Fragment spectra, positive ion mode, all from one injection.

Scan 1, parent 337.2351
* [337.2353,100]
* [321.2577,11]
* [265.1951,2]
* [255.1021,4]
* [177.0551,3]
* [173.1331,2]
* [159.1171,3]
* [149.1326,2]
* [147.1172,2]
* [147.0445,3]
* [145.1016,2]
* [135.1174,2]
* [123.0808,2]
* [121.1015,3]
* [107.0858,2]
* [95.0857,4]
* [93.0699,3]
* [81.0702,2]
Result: C18H34NaO4+; most likely C18H34O4 as [M+Na]+. No structure assigned. Another ion of the same compound would help confirm this. Retention 4.6 min.

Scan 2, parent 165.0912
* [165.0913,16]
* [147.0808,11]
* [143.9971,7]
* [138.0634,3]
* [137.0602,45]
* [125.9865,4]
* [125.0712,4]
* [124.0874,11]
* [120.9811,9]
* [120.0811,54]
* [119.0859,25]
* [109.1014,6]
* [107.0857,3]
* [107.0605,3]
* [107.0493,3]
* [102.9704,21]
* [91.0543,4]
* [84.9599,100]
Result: Losses from the precursor: H2O to 147.0808, C2H4 to 137.0602, CH2O2 to 119.0859. Fragments with one fitting formula: 137.0602 C8H9O2+, 120.0811 C8H10N+, 119.0859 C9H11+. Commonly read as 120.0811 (phenylalanine immonium), though other structures fit. Retention 4.6 min.

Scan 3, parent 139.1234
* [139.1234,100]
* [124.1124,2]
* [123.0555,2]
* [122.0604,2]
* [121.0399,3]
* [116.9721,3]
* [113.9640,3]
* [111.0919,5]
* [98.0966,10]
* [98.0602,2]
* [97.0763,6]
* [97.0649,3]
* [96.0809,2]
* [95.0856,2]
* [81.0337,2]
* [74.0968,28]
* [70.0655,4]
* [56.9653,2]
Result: Ion formula probably C8H15N2+. Retention 4.6 min.

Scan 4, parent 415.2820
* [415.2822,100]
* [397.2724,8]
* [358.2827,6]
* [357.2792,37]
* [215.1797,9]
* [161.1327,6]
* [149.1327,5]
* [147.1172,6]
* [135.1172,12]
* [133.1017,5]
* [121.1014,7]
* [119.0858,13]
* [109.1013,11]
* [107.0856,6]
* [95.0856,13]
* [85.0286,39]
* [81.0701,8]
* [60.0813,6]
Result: Likely ChenoDeoxyCholic acid, CC(CCC(=O)O)C1CCC2C3C(O)CC4CC(O)CCC4(C)C3CCC12C or a close isomer (C24H40O4, [M+Na]+). Class: Steroids and steroid derivatives. Retention 4.6 min.
Structure candidates for C24H40O4 [M+Na]+, most likely first: Deoxycholic acid, CC(CCC(=O)O)C1CCC2C3CCC4CC(O)CCC4(C)C3CC(O)C12C, p=30% | CC(CCC(=O)O)C1CCC2C3CCC4CC(O)CCC4(C)C3C(O)CC12C, p=7% | ChenoDeoxyCholic acid, CC(CCC(=O)O)C1CCC2C3C(O)CC4CC(O)CCC4(C)C3CCC12C, p=7% | something else, p=56%

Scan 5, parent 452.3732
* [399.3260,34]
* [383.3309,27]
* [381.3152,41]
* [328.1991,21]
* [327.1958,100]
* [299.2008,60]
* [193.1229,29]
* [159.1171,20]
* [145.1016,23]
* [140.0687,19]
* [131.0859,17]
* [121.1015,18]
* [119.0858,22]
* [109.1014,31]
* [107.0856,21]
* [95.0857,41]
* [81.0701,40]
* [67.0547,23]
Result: C27H50NO4+; most likely C27H46O4 as [M+NH4]+. No structure assigned. Retention 4.6 min.

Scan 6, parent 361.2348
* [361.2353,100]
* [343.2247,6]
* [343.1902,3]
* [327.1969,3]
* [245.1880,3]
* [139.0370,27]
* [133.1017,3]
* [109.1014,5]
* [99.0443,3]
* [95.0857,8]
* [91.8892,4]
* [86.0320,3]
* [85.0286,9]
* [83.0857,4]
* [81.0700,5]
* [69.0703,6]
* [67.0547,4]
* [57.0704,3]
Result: Ion formula probably C20H34NaO4+. Retention 4.6 min.

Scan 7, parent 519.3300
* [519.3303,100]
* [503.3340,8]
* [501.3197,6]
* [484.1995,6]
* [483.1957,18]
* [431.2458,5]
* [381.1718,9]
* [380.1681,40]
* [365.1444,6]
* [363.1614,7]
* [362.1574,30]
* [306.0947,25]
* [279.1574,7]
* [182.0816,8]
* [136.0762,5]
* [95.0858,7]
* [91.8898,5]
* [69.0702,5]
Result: Ion formula probably C28H48NaO7+. Much of the strong signal is not assigned to this ion. Retention 4.6 min.

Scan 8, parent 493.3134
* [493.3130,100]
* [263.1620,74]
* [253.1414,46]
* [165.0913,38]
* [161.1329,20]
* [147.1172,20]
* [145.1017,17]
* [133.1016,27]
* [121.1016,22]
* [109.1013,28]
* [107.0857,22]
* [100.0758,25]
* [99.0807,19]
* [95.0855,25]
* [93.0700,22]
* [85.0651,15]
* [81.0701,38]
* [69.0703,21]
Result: Fragments with one fitting formula: 133.1016 C10H13+, 109.1013 C8H13+, 81.0701 C6H9+. Retention 4.6 min.

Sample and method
Species: Homo sapiens
Instrument: Q Exactive
Preparation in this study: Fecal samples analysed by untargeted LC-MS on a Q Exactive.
Material: feces
Clinical group: inflammatory bowel disease
Project: IBD Stool Samples Metabolomics
